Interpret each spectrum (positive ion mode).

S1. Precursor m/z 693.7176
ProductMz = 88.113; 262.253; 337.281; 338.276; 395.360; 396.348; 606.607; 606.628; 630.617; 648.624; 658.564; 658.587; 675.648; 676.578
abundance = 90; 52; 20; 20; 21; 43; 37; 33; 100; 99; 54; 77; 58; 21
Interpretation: Reads as inorganic or metal-containing ion. Confidence 0.80. Observed at 516 s.

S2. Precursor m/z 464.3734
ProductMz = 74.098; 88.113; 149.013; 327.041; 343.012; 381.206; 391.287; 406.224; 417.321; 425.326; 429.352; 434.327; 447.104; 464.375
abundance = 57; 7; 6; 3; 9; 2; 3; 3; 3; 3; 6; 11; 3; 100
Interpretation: Best ion formula, uncertain: C28H50NO4+. This scan alone may not settle the call. Observed at 484 s.

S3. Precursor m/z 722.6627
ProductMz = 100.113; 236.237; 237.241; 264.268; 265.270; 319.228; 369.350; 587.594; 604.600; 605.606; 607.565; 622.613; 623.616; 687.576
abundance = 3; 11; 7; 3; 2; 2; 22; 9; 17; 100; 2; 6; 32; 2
assignment = -; C16H30N+; -; -; -; -; C27H45+; -; C40H78NO2+; C44H77+; -; C40H80NO3+; C44H79O+; -
Interpretation: Best ion formula, uncertain: C45H88NO5+. Confidence 0.57. Observed at 508 s.

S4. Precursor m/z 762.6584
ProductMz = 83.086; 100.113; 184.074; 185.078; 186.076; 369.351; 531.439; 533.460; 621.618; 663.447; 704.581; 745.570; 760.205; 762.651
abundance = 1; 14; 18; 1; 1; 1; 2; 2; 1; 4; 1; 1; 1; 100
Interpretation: Small ions: 100.113 C6H14N+, 83.086 C6H11+. No formula scored well. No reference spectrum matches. Observed at 508 s.

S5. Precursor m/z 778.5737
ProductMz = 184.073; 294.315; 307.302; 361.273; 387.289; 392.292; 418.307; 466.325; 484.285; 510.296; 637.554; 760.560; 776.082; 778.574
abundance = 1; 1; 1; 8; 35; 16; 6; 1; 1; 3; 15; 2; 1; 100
assignment = -; -; -; C23H37O3+; C25H39O3+; C20H43NO4P+; C22H45NO4P+; -; -; C27H45NO6P+; -; C45H79NO6P+; -; C45H81NO7P+ precursor
Interpretation: Tentatively the lipid PE O-40:6 (C45H80NO7P, [M+H]+). Confidence 0.55. Observed at 438 s.

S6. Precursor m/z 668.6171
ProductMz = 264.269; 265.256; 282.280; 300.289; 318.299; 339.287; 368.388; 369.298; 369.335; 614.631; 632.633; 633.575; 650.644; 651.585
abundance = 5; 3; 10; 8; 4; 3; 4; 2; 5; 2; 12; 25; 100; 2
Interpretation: Ion formula C41H82NO5+; adduct and structure open. This scan alone may not settle the call. Observed at 515 s.

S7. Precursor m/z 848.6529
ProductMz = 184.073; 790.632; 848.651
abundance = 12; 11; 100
assignment = C5H15NO4P+; -; C50H91NO7P+ precursor
Interpretation: Best ion formula, uncertain: C50H91NO7P+. This scan alone may not settle the call. Confidence 0.73. Observed at 460 s.

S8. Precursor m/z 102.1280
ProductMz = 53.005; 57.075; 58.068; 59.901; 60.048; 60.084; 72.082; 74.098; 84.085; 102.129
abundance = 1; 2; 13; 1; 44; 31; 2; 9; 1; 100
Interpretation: Best ion formula, uncertain: C6H16N+. Observed at 504 s.

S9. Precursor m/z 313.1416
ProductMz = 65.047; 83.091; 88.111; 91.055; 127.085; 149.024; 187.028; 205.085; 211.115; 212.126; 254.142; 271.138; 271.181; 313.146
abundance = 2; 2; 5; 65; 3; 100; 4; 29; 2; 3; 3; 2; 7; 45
assignment = -; -; -; C7H7+; -; C8H5O3+; -; C12H13O3+; -; -; -; -; -; C19H21O4+ precursor
Interpretation: [M+H]+ of C19H20O4; probably Benzyl butyl phthalate, CCCCOC(=O)c1ccccc1C(=O)OCc1ccccc1 or a near isomer. Confidence 0.80. Observed at 448 s.
Candidates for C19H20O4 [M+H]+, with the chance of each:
Benzyl butyl phthalate, CCCCOC(=O)c1ccccc1C(=O)OCc1ccccc1, p=0.44
none of these, p=0.56

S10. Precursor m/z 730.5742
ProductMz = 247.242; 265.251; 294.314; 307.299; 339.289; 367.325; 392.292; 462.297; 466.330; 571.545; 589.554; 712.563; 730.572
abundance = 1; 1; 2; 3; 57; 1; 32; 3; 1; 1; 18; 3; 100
assignment = -; -; -; C21H39O+; C21H39O3+; -; C20H43NO4P+; C23H45NO6P+; -; -; C39H73O3+; C41H79NO6P+; C41H81NO7P+ precursor
Interpretation: Tentatively the lipid PE O-36:2 (C41H80NO7P, [M+H]+). Confidence 0.55. Observed at 458 s.

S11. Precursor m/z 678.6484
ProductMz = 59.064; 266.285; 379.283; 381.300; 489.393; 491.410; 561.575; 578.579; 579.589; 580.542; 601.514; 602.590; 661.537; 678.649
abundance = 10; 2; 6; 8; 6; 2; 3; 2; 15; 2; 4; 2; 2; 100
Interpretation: Reads as inorganic or metal-containing ion. This scan alone may not settle the call. Confidence 0.78. Observed at 482 s.

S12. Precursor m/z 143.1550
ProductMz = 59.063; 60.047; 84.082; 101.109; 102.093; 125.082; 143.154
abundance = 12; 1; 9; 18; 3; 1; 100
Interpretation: Precursor loses C3H6 to 101.109, C3H9N to 84.082. Small ions: 84.082 C5H10N+. No formula scored well. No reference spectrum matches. Observed at 453 s.

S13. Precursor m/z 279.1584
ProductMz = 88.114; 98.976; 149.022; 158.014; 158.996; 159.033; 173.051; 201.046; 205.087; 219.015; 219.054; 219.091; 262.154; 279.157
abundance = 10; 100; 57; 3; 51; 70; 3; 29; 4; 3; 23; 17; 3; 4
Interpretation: Likely calcium adduct ion: CaC10H27N2O4+. Confidence 0.73. Observed at 512 s.

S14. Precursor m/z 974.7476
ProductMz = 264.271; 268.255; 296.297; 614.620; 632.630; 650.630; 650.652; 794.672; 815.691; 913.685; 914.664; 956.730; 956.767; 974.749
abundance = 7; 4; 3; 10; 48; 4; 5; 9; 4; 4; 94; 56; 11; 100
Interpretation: Ion formula C54H104NO13+; adduct and structure open. This scan alone may not settle the call. Observed at 488 s.

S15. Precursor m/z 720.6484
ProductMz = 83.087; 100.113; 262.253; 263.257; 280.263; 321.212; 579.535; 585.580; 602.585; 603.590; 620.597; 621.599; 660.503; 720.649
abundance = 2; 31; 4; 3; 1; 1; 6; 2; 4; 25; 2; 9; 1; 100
assignment = -; -; C18H32N+; -; -; -; C37H71O4+; C37H77O4+; C40H76NO2+; C44H75+; C40H78NO3+; C44H77O+; -; C45H86NO5+ precursor
Interpretation: Likely formula C45H85NO5 ([M+H]+, ion C45H86NO5+). Confidence 0.70. Observed at 482 s.
Candidates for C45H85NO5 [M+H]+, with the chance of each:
CCCCCCCCC=CCCCCCCCC(=O)OCC(COCCN(CC)CC)OC(=O)CCCCCCCC=CCCCCCCCC, p=0.25
none of these, p=0.75

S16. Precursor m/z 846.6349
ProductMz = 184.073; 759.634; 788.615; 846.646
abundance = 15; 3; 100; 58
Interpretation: Best ion formula, uncertain: C50H89NO7P+. This scan alone may not settle the call. Observed at 429 s.

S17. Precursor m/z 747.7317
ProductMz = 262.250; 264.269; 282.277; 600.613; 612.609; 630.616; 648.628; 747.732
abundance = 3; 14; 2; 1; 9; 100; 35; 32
assignment = -; C18H34N+; -; -; -; C42H80NO2+; C42H82NO3+; C48H95N2O3+ precursor
Interpretation: Tentatively the lipid Cer 48:3;O2 (C48H91NO3, [M+NH4]+). Confidence 0.64. Observed at 508 s.

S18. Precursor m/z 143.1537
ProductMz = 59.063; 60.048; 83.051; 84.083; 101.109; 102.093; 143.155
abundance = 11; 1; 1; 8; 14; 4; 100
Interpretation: Best ion formula, uncertain: C8H19N2+. Another ion of the same compound would help confirm this. Observed at 501 s.

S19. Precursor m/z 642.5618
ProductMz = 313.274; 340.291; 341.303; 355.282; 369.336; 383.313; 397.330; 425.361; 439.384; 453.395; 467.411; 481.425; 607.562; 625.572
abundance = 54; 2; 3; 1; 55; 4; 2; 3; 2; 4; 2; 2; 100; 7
assignment = C19H37O3+; -; -; -; C23H45O3+; -; -; -; -; -; -; -; -; -
Interpretation: Best ion formula, uncertain: C38H76NO6+. Likely class: Glycerolipids. This scan alone may not settle the call. Confidence 0.88. Observed at 507 s.

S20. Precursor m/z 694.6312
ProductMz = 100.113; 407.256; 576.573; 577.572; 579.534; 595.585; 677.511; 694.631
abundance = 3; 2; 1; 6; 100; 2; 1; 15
assignment = -; -; -; C42H73+; C37H71O4+; -; -; C43H84NO5+ precursor
Interpretation: Best ion formula, uncertain: C43H84NO5+. Confidence 0.70. Observed at 480 s.

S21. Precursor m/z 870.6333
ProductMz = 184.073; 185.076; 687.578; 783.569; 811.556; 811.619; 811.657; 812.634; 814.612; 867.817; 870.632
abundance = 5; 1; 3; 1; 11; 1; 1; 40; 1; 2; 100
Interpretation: Likely the lipid PC O-42:6 (C50H90NO7P, [M+Na]+). This scan alone may not settle the call. Confidence 0.79. Observed at 442 s.

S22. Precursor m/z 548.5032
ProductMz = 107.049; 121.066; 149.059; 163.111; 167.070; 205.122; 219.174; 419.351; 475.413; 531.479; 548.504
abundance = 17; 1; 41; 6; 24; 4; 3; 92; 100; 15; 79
assignment = C7H7O+; -; C9H9O2+; C11H15O+; C9H11O3+; -; -; C27H47O3+; C31H55O3+; C35H63O3+; C35H66NO3+ precursor
Interpretation: [M+NH4]+ of C35H62O3; probably Irganox 1076, CCCCCCCCCCCCCCCCCCOC(=O)CCc1cc(C(C)(C)C)c(O)c(C(C)(C)C)c1 or a near isomer. Confidence 0.87. Observed at 486 s.
Candidates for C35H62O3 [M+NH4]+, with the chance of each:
Irganox 1076, CCCCCCCCCCCCCCCCCCOC(=O)CCc1cc(C(C)(C)C)c(O)c(C(C)(C)C)c1, p=0.39
octadecyl 3-(2,3-ditert-butyl-4-hydroxyphenyl)propanoate, CCCCCCCCCCCCCCCCCCOC(=O)CCc1ccc(O)c(C(C)(C)C)c1C(C)(C)C, p=0.03
none of these, p=0.58

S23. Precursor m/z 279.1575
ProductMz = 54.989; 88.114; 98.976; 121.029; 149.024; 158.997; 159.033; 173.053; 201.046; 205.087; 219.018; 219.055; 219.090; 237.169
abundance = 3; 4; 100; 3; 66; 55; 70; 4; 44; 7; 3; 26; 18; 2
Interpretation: Likely calcium adduct ion: CaC10H27N2O4+. Confidence 0.73. Observed at 443 s.

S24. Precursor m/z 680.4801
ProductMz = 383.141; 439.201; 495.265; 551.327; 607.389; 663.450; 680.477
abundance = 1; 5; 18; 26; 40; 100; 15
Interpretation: Ion formula C42H67NO4P+; adduct and structure open. Observed at 454 s.

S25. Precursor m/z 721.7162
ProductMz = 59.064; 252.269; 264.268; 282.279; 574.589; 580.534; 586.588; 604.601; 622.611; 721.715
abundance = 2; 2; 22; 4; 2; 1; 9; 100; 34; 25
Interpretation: Formula candidates: C46H93N2O3+ (77% of fragment height). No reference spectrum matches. Observed at 502 s.

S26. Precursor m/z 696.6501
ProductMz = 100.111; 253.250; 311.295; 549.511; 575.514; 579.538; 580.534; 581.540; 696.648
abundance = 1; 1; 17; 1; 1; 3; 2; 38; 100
assignment = -; -; C20H39O2+; -; -; -; C36H70NO4+; -; C43H86NO5+ precursor
Interpretation: Tentatively 2-hydroxyethyl-methyl-bis(2-octadecanoyloxyethyl)azanium, CCCCCCCCCCCCCCCCCC(=O)OCC[N+](C)(CCO)CCOC(=O)CCCCCCCCCCCCCCCCC or a related isomer (C43H86NO5, [M]+). Confidence 0.51. Observed at 449 s.
Candidates, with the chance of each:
2-hydroxyethyl-methyl-bis(2-octadecanoyloxyethyl)azanium, CCCCCCCCCCCCCCCCCC(=O)OCC[N+](C)(CCO)CCOC(=O)CCCCCCCCCCCCCCCCC as [M]+, p=0.41
CCCCCCCCCCCCCCCCCC(=O)OCCN(CCCO)CCOC(=O)CCCCCCCCCCCCCCCCC as [M+H]+, p=0.07
none of these, p=0.52

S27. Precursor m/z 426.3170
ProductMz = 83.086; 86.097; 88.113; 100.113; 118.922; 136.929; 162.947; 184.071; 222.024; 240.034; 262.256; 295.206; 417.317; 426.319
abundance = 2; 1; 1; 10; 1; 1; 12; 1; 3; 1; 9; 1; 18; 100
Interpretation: Small ions: 86.097 C5H12N+, 83.086 C6H11+. No formula scored well. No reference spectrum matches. Observed at 469 s.

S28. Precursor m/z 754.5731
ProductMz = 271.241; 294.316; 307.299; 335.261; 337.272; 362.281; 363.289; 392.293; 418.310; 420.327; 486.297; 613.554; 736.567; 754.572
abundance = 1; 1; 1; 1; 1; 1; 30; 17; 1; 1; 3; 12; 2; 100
assignment = -; -; -; -; -; -; C23H39O3+; C20H43NO4P+; -; -; C25H45NO6P+; C41H73O3+; C43H79NO6P+; C43H81NO7P+ precursor
Interpretation: Tentatively the lipid PE O-38:4 (C43H80NO7P, [M+H]+). Confidence 0.60. Observed at 449 s.

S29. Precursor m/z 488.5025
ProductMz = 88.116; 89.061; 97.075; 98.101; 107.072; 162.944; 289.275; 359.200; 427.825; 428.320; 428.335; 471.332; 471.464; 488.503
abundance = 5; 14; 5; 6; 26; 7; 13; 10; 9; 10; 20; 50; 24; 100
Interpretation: Best ion formula, uncertain: C30H66NO3+. Observed at 484 s.

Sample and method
Organism or sample type: Homo sapiens
Treatment: rest
Method: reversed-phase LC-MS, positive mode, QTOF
Material: plasma
Clinical group: healthy control
Study: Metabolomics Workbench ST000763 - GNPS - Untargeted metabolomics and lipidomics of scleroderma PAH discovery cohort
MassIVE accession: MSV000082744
